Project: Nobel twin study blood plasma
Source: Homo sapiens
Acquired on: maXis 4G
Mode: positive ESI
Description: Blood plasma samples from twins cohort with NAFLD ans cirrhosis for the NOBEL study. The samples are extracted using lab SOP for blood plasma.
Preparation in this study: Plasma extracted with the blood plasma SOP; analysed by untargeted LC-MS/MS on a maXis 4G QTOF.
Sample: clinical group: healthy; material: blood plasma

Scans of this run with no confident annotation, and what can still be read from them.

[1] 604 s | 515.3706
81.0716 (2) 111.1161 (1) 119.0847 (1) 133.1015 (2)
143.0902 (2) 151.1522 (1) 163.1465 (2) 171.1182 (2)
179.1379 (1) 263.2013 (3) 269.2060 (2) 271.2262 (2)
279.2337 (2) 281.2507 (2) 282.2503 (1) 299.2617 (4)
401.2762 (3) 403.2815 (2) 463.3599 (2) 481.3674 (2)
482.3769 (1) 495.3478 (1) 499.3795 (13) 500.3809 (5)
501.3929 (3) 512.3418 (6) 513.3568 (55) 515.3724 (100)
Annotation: Ion formula probably C30H52NaO5+. A better scan would help confirm this.

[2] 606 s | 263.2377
81.0703 (26)(C6H9+) 83.0861 (4)(C6H11+) 93.0717 (4) 95.0857 (26)(C7H11+)
97.0649 (4)(C6H9O+) 97.1016 (7)(C7H13+) 105.0702 (6)(C8H9+) 107.0844 (6)
109.1008 (22)(C8H13+) 111.0799 (4)(C7H11O+) 119.0861 (12)(C9H11+) 121.1020 (11)(C9H13+)
123.1170 (12)(C9H15+) 133.1019 (6)(C10H13+) 135.1194 (10) 137.1337 (9)(C10H17+)
147.1192 (7) 149.1336 (5)(C11H17+) 161.1324 (3)(C12H17+) 163.1492 (5)(C12H19+)
165.1657 (9) 175.1495 (7)(C13H19+) 189.1632 (4) 203.1782 (4)
245.2273 (46)(C18H29+) 246.2332 (11) 247.2353 (3) 263.2377 (100)(C18H31O+ precursor)
Annotation: Composition C18H31O+; not identified further. Class: Fatty Acyls.

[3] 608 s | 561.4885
81.0705 (10)(C6H9+) 83.0862 (21)(C6H11+) 95.0860 (12)(C7H11+) 97.1014 (31)(C7H13+)
109.1017 (11)(C8H13+) 111.1173 (21)(C8H15+) 121.1011 (9)(C9H13+) 125.1328 (15)(C9H17+)
133.1010 (12)(C10H13+) 135.1172 (8)(C10H15+) 147.1171 (11)(C11H15+) 161.1328 (8)(C12H17+)
163.1484 (8)(C12H19+) 165.1282 (14)(C11H17O+) 169.1236 (7)(C10H17O2+) 175.1487 (10)(C13H19+)
179.1439 (13)(C12H19O+) 179.1803 (7)(C13H23+) 193.1594 (12)(C13H21O+) 245.2275 (42)(C18H29+)
246.2311 (8) 263.2379 (71)(C18H31O+) 264.2412 (14) 281.2481 (16)(C18H33O2+)
543.4783 (12)(C36H63O3+) 558.3857 (9) 559.3972 (100) 561.4875 (41)(C36H65O4+ precursor)
Annotation: Composition C36H65O4+; not identified further.

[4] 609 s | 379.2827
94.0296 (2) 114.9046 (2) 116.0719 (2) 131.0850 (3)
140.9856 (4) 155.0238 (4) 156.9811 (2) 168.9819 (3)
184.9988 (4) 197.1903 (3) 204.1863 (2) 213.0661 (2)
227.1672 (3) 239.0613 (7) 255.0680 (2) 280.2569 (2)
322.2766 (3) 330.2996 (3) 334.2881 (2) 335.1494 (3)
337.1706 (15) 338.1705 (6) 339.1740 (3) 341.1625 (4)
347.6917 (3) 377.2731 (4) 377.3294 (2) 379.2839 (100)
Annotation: Ion formula probably C21H40NaO4+. This ion alone may not settle the call.

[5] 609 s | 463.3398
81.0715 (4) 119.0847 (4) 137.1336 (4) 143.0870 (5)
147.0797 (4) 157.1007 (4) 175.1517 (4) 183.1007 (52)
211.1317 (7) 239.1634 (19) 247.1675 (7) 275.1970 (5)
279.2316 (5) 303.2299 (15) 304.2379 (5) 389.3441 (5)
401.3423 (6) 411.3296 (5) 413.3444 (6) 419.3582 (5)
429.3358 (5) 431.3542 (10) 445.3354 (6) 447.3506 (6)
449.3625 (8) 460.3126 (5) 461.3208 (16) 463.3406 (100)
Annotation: Ion formula probably C28H47O5+. A better scan would help confirm this.

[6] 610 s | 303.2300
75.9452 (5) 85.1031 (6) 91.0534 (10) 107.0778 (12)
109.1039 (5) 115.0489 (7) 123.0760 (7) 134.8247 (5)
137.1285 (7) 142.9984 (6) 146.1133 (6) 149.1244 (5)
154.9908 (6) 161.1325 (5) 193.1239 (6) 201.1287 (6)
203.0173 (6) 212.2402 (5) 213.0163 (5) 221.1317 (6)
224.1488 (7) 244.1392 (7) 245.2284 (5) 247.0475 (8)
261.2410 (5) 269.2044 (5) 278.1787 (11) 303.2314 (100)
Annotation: Ion formula probably C18H32NaO2+. A better scan would help confirm this.

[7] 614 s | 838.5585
124.9999 (6)(C2H6O4P+) 184.0740 (100)(C5H15NO4P+) 185.0788 (4) 802.5361 (14)
803.5401 (6) 820.5457 (11) 821.5499 (6) 822.5649 (3)
836.6064 (6)
Annotation: Composition C46H81NO10P+; not identified further. A better scan would help confirm this.

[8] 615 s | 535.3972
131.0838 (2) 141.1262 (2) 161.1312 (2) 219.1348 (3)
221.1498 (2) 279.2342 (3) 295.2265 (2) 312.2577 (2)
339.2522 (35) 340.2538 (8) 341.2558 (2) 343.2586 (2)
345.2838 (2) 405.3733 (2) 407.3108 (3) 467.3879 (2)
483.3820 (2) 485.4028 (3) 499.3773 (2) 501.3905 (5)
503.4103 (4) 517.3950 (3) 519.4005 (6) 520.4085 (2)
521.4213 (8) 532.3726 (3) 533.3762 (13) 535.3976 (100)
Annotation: Ion formula probably C30H56NaO6+.

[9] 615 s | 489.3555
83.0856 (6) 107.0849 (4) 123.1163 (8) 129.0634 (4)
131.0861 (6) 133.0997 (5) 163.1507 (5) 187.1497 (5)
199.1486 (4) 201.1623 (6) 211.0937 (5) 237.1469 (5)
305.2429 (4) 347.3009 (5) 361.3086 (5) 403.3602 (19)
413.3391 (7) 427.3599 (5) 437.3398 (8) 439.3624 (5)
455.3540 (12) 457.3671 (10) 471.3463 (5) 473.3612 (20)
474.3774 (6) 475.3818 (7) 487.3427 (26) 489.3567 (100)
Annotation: Ion formula probably C28H50NaO5+. A better scan would help confirm this.

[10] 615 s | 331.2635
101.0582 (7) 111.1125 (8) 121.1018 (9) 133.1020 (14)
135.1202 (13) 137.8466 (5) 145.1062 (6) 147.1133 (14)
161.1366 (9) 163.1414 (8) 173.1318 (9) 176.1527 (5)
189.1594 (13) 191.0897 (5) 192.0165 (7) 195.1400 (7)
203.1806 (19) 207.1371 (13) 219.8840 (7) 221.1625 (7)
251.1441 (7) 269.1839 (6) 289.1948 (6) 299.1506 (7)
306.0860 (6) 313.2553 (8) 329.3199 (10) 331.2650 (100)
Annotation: Composition C22H35O2+; not identified further.

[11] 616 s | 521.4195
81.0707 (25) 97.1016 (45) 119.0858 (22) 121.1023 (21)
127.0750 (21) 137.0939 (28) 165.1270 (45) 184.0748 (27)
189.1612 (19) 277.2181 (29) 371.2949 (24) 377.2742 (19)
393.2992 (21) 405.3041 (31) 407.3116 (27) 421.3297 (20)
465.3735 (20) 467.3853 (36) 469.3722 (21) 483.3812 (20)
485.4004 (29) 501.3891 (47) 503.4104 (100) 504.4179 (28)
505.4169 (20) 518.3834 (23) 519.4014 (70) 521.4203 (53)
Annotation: Ion formula probably C32H57O5+. A better scan would help confirm this.

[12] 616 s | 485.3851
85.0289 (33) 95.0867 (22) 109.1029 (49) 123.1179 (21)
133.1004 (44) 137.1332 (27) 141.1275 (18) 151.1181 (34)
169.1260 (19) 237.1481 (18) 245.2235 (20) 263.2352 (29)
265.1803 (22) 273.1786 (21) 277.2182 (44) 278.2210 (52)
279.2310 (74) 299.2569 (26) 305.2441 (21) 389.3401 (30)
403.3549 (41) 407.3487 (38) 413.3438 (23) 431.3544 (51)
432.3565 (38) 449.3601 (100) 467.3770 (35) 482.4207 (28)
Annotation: Ion formula probably C28H53O6+. A better scan would help confirm this.

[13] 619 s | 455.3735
81.0696 (15)(C6H9+) 95.0876 (25) 99.0826 (18) 109.1021 (17)(C8H13+)
135.1168 (14)(C10H15+) 149.1328 (27)(C11H17+) 153.1274 (14)(C10H17O+) 161.1309 (18)
165.1264 (20) 179.1816 (20) 263.2378 (32)(C18H31O+) 279.2696 (18)(C19H35O+)
281.2481 (32)(C18H33O2+) 283.2650 (14)(C18H35O2+) 319.2656 (18) 367.3576 (34)(C24H47O2+)
377.3491 (53) 391.3612 (31)(C26H47O2+) 395.3534 (72)(C25H47O3+) 396.3557 (36)
401.3431 (100)(C27H45O2+) 402.3488 (19) 417.3767 (32) 419.3522 (96)(C27H47O3+)
420.3546 (24) 437.3622 (30)(C27H49O4+) 439.3572 (20) 455.3753 (22)(C27H51O5+ precursor)
Annotation: Ion formula probably C27H51O5+.

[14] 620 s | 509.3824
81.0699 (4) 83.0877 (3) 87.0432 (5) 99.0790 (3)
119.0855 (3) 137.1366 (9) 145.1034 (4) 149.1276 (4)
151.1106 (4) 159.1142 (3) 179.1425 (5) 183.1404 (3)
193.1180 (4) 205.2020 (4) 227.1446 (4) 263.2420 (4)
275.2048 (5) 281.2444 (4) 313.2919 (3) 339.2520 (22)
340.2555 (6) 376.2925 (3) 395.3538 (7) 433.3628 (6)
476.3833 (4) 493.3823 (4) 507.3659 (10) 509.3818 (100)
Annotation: Fragments with one fitting formula: 119.0855 C9H11+, 81.0699 C6H9+. No formula scored well. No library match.

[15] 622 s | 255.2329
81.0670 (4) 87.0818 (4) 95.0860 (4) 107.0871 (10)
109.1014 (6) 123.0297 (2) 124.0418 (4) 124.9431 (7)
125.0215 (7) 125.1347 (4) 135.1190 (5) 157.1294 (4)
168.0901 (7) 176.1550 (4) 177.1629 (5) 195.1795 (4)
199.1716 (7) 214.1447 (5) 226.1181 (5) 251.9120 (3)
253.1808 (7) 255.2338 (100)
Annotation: Ion formula probably C16H31O2+. A better scan would help confirm this.

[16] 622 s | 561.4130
97.1027 (1) 109.1017 (1) 111.1185 (2) 137.1030 (1)
139.1504 (1) 147.1194 (1) 189.1624 (1) 197.1908 (6)(C13H25O+)
207.1756 (11)(C14H23O+) 208.1794 (1) 225.1867 (27)(C14H25O2+) 226.1900 (4)
243.1955 (5)(C14H27O3+) 245.2300 (2) 263.2382 (2)(C18H31O+) 279.2343 (1)
281.1743 (1) 281.2497 (6)(C18H33O2+) 299.2603 (7)(C18H35O3+) 300.2660 (1)
337.2314 (1) 339.2450 (1) 527.4033 (1) 543.4004 (3)
558.3906 (3) 559.3379 (3) 559.3978 (31) 561.4138 (100)(C32H58NaO6+ precursor)
Annotation: Ion formula probably C32H58NaO6+. This ion alone may not settle the call.

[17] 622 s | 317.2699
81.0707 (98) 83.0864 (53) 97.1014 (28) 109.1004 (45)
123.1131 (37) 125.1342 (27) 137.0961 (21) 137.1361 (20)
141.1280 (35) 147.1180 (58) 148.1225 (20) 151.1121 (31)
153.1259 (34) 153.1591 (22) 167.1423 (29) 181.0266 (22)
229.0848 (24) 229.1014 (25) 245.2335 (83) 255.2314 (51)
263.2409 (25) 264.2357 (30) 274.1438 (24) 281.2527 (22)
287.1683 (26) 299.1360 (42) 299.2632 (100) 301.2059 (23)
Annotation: Ion formula probably C18H37O4+. Some main peaks are unassigned, so the spectrum may be mixed.

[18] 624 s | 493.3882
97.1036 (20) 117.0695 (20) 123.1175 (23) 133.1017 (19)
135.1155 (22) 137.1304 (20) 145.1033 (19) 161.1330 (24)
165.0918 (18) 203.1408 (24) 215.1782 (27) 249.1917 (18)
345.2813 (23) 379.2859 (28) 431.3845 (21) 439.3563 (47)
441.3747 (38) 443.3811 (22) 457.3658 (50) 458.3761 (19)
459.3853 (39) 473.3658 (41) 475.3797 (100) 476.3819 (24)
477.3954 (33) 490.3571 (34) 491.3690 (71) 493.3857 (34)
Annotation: Ion formula probably C30H53O5+.

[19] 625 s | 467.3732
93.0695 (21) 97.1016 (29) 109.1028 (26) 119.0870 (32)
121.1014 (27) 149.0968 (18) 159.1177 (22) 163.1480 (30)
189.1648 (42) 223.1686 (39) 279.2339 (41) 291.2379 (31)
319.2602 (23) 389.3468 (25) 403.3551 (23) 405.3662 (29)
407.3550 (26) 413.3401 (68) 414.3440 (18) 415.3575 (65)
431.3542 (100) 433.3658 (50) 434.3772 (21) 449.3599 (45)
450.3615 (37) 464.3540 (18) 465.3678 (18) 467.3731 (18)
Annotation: Ion formula probably C28H51O5+. A better scan would help confirm this.
